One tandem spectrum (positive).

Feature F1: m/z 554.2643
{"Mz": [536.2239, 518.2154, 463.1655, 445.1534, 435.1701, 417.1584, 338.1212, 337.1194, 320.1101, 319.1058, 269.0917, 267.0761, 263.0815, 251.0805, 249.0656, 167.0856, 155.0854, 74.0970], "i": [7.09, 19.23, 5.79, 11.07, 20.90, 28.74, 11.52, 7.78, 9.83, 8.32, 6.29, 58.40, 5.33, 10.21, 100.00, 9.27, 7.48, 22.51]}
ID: Fragments with one fitting formula: 155.0854 C12H11+, 74.0970 C4H12N+. Eluted at 5.6 min.

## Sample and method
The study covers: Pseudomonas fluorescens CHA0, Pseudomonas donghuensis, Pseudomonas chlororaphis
Acquired on: Q Exactive HF
Preparation in this study: Dichloromethane extraction of bacterial cultures; Q Exactive HF LC-MS/MS.
Study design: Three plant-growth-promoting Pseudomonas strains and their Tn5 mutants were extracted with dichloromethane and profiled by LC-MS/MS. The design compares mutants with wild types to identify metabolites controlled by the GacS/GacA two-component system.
Extract: dichloromethane
Data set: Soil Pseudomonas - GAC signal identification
